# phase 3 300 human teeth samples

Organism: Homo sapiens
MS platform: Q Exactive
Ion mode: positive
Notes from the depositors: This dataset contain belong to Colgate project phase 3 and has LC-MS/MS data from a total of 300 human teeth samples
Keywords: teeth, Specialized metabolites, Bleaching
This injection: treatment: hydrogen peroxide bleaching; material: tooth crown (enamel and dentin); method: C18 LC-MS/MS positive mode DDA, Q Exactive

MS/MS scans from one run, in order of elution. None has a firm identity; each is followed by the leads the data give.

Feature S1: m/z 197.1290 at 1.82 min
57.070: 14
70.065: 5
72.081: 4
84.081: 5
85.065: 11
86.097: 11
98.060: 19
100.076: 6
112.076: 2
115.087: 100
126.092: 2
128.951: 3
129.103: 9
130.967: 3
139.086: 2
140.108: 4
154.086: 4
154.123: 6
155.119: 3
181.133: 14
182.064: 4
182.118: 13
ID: Ion formula probably C10H17N2O2+.
Annotated peaks: m/z 154.123 C9H16NO+ | m/z 129.103 C6H13N2O+ | m/z 115.087 C5H11N2O+ | m/z 100.076 C5H10NO+ | m/z 98.060 C5H8NO+ | m/z 86.097 C5H12N+ | m/z 85.065 C5H9O+ | m/z 84.081 C5H10N+ | m/z 70.065 C4H8N+ | m/z 57.070 C4H9+

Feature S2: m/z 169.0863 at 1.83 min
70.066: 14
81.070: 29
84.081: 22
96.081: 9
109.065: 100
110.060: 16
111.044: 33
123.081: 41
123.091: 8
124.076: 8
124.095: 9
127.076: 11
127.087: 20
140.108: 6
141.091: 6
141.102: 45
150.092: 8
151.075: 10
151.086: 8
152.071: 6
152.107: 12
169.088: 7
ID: Losses from the precursor: C2H2O to 127.076, CH2O2 to 123.081, C2H4O2 to 109.065. By mass alone: 141.091 C8H13O2+, 127.087 C6H11N2O+, 127.076 C7H11O2+, 124.076 C7H10NO+, 123.081 C8H11O+, 111.044 C6H7O2+, 110.060 C6H8NO+, 109.065 C7H9O+, 96.081 C6H10N+, 81.070 C6H9+.

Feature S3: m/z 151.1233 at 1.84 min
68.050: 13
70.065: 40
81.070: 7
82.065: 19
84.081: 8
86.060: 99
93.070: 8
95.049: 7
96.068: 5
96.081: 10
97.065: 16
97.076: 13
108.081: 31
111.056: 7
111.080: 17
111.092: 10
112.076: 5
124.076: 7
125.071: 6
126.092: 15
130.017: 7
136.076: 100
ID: Ion formula probably C9H15N2+. Some main peaks are unassigned, so the spectrum may be mixed.

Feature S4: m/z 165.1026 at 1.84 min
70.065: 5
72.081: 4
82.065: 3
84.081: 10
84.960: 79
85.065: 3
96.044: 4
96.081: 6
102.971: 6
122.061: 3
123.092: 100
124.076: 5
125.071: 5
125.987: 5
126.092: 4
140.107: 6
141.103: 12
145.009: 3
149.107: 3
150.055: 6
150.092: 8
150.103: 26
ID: Ion formula C9H13N2O+; adduct and structure open. This scan alone may not settle the call.

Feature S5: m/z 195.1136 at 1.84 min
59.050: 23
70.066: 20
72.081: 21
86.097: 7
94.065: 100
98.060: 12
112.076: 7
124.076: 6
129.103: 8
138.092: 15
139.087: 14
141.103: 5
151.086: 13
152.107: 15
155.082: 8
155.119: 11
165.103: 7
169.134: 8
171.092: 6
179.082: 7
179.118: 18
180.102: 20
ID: Ion formula probably C10H15N2O2+.
Annotated peaks: m/z 179.082 C9H11N2O2+ | m/z 165.103 C9H13N2O+ | m/z 155.082 C7H11N2O2+ | m/z 152.107 C9H14NO+ | m/z 151.086 C8H11N2O+ | m/z 141.103 C7H13N2O+ | m/z 139.087 C7H11N2O+ | m/z 138.092 C8H12NO+ | m/z 129.103 C6H13N2O+ | m/z 124.076 C7H10NO+ | m/z 112.076 C6H10NO+ | m/z 98.060 C5H8NO+ | m/z 94.065 C6H8N+ | m/z 86.097 C5H12N+ | m/z 72.081 C4H10N+ | m/z 70.066 C4H8N+ | m/z 59.050 C3H7O+

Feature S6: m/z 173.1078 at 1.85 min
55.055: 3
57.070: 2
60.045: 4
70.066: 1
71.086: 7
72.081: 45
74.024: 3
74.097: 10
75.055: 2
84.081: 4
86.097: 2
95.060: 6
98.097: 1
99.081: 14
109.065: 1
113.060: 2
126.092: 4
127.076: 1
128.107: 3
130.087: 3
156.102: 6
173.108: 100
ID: Ion formula probably C11H13N2+.

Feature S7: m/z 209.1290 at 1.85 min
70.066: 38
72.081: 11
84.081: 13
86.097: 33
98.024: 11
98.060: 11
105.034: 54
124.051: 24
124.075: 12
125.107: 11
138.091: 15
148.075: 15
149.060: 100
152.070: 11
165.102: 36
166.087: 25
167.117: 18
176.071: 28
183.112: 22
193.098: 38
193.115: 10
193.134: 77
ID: Ion formula C11H17N2O2+; adduct and structure open. This scan alone may not settle the call.
Annotated peaks: m/z 193.098 C10H13N2O2+ | m/z 183.112 C9H15N2O2+ | m/z 167.117 C9H15N2O+ | m/z 166.087 C9H12NO2+ | m/z 165.102 C9H13N2O+ | m/z 152.070 C8H10NO2+ | m/z 149.060 C9H9O2+ | m/z 148.075 C9H10NO+ | m/z 138.091 C8H12NO+ | m/z 125.107 C7H13N2+ | m/z 124.075 C7H10NO+ | m/z 105.034 C7H5O+ | m/z 98.060 C5H8NO+ | m/z 98.024 C4H4NO2+ | m/z 86.097 C5H12N+ | m/z 84.081 C5H10N+ | m/z 72.081 C4H10N+ | m/z 70.066 C4H8N+

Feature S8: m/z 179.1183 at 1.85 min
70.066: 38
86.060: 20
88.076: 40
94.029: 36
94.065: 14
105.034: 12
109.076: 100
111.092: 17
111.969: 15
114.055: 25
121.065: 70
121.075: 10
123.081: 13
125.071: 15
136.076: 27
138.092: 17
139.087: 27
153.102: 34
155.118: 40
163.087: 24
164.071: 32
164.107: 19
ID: Ion formula probably C10H15N2O+.
Annotated peaks: m/z 163.087 C9H11N2O+ | m/z 153.102 C8H13N2O+ | m/z 139.087 C7H11N2O+ | m/z 138.092 C8H12NO+ | m/z 136.076 C8H10NO+ | m/z 125.071 C6H9N2O+ | m/z 123.081 C8H11O+ | m/z 121.075 C7H9N2+ | m/z 121.065 C8H9O+ | m/z 111.092 C6H11N2+ | m/z 109.076 C6H9N2+ | m/z 105.034 C7H5O+ | m/z 94.065 C6H8N+ | m/z 94.029 C5H4NO+ | m/z 88.076 C4H10NO+ | m/z 86.060 C4H8NO+ | m/z 70.066 C4H8N+

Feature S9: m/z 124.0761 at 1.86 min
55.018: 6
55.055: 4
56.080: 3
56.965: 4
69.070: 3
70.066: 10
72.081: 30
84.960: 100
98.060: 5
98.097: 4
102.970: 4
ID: Ion formula probably C7H10NO+. This scan alone may not settle the call. Some main peaks are unassigned, so the spectrum may be mixed.

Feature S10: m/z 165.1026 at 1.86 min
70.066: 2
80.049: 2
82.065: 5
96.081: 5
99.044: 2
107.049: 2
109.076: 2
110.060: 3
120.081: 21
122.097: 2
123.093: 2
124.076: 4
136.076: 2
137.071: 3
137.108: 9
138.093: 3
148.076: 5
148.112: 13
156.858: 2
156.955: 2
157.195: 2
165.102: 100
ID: Ion formula probably C9H13N2O+.
Annotated peaks: m/z 165.102 C9H13N2O+ (precursor) | m/z 148.076 C9H10NO+ | m/z 138.093 C8H12NO+ | m/z 137.108 C8H13N2+ | m/z 137.071 C7H9N2O+ | m/z 136.076 C8H10NO+ | m/z 124.076 C7H10NO+ | m/z 123.093 C7H11N2+ | m/z 122.097 C8H12N+ | m/z 120.081 C8H10N+ | m/z 110.060 C6H8NO+ | m/z 109.076 C6H9N2+ | m/z 107.049 C7H7O+ | m/z 96.081 C6H10N+ | m/z 82.065 C5H8N+ | m/z 80.049 C5H6N+ | m/z 70.066 C4H8N+

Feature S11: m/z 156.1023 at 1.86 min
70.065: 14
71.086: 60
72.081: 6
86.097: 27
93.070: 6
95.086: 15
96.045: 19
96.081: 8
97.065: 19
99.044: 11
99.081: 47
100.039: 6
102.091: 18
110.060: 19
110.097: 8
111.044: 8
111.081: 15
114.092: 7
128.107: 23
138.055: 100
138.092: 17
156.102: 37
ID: Likely formula C8H13NO2 ([M+H]+, ion C8H14NO2+).
Annotated peaks: m/z 156.102 C8H14NO2+ (precursor) | m/z 138.092 C8H12NO+ | m/z 128.107 C7H14NO+ | m/z 114.092 C6H12NO+ | m/z 111.081 C7H11O+ | m/z 111.044 C6H7O2+ | m/z 110.097 C7H12N+ | m/z 110.060 C6H8NO+ | m/z 102.091 C5H12NO+ | m/z 100.039 C4H6NO2+ | m/z 99.081 C6H11O+ | m/z 99.044 C5H7O2+ | m/z 97.065 C6H9O+ | m/z 96.081 C6H10N+ | m/z 96.045 C5H6NO+ | m/z 95.086 C7H11+ | m/z 93.070 C7H9+ | m/z 86.097 C5H12N+ | m/z 72.081 C4H10N+ | m/z 71.086 C5H11+ | m/z 70.065 C4H8N+

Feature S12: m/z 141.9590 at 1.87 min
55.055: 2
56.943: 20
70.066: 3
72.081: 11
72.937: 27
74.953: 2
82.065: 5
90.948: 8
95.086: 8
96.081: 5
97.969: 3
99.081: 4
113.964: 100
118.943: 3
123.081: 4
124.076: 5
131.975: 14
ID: Likely iron adduct ion: FeC3H4NO2+.

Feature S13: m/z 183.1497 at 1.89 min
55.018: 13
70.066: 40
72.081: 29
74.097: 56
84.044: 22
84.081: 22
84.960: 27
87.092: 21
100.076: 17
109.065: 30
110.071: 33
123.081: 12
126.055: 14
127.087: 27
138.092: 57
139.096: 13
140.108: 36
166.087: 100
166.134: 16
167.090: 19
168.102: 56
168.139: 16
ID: Ion formula probably C10H19N2O+. This scan alone may not settle the call.
Annotated peaks: m/z 140.108 C8H14NO+ | m/z 138.092 C8H12NO+ | m/z 127.087 C6H11N2O+ | m/z 123.081 C8H11O+ | m/z 109.065 C7H9O+ | m/z 100.076 C5H10NO+ | m/z 87.092 C4H11N2+ | m/z 84.081 C5H10N+ | m/z 84.044 C4H6NO+ | m/z 74.097 C4H12N+ | m/z 72.081 C4H10N+ | m/z 70.066 C4H8N+ | m/z 55.018 C3H3O+

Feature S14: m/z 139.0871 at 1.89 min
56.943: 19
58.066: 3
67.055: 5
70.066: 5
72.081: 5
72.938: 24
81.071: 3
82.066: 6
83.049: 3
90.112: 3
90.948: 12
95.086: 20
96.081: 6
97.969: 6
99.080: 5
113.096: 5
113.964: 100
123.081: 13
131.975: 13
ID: Ion formula probably C7H11N2O+. This scan alone may not settle the call. Some main peaks are unassigned, so the spectrum may be mixed.

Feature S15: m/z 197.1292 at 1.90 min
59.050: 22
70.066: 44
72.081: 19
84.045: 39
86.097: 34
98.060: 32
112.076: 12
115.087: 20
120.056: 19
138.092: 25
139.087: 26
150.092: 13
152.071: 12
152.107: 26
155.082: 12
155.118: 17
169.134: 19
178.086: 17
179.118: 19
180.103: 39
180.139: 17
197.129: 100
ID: Ion formula probably C10H17N2O2+.
Annotated peaks: m/z 197.129 C10H17N2O2+ (precursor) | m/z 180.103 C10H14NO2+ | m/z 179.118 C10H15N2O+ | m/z 169.134 C9H17N2O+ | m/z 155.118 C8H15N2O+ | m/z 155.082 C7H11N2O2+ | m/z 152.107 C9H14NO+ | m/z 152.071 C8H10NO2+ | m/z 150.092 C9H12NO+ | m/z 139.087 C7H11N2O+ | m/z 138.092 C8H12NO+ | m/z 115.087 C5H11N2O+ | m/z 112.076 C6H10NO+ | m/z 98.060 C5H8NO+ | m/z 86.097 C5H12N+ | m/z 84.045 C4H6NO+ | m/z 72.081 C4H10N+ | m/z 70.066 C4H8N+ | m/z 59.050 C3H7O+
